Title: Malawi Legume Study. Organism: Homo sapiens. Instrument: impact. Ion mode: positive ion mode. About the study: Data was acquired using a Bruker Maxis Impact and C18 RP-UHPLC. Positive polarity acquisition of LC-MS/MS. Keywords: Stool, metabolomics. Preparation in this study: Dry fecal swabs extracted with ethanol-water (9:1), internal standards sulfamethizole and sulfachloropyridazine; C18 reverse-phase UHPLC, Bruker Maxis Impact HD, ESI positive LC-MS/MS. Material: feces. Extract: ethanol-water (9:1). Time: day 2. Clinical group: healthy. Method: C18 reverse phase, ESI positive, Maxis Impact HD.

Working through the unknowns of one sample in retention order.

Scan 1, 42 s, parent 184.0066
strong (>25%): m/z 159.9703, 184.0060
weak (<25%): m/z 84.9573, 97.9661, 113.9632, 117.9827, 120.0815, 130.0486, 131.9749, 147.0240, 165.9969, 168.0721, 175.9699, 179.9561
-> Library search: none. Formula: undetermined. Neutral losses: H2O to 165.9969.

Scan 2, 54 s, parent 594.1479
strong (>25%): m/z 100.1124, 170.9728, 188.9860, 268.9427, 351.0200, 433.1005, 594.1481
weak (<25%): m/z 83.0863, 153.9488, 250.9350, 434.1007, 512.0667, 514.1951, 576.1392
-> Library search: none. Ranked ion formulas (unconfirmed): C23H34NO13P2+ (88% of fragment height). Neutral losses: H2O to 576.1392. By mass alone: 100.1124 C6H14N+, 83.0863 C6H11+.

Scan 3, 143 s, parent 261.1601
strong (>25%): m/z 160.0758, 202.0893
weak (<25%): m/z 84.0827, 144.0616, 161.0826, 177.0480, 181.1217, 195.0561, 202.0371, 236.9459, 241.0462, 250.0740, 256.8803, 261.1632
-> Best ion formula, uncertain: C15H21N2O2+. Much of the strong signal is not assigned to this ion.

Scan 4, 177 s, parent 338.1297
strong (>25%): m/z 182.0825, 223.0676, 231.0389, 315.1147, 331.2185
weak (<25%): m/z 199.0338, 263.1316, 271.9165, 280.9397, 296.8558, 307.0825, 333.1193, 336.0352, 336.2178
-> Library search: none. Formula: undetermined.

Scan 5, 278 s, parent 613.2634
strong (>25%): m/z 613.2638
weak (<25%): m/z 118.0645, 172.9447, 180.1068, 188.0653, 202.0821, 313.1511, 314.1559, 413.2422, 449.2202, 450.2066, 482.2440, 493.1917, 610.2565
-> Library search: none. Formula: undetermined.

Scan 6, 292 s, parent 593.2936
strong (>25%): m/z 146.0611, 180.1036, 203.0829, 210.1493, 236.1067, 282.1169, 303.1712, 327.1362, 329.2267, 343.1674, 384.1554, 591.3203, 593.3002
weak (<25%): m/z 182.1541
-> Best ion formula, uncertain: C32H41N4O7+. This scan alone may not settle the call.

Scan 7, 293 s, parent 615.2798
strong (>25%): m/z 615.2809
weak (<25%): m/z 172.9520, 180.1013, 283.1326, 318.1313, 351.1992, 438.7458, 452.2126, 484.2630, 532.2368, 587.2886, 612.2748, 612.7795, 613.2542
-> Best ion formula, uncertain: C32H40N4NaO7+. This ion alone may not settle the call.

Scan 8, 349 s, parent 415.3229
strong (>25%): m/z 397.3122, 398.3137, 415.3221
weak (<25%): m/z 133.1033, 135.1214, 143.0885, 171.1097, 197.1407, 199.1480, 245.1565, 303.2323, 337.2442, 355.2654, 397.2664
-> Assigned ions: 397.3122 C27H41O2+, 199.1480 C15H19+. Best ion formula, uncertain: C27H43O3+.

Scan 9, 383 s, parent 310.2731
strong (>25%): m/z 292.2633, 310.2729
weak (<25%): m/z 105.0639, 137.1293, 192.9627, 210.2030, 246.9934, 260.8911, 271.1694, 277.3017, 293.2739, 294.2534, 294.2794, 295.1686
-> Best ion formula, uncertain: C19H36NO2+.

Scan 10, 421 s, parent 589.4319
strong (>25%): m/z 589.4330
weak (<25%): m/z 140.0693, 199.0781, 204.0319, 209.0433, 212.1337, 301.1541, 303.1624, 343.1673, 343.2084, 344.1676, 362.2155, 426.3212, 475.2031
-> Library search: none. Formula: undetermined.
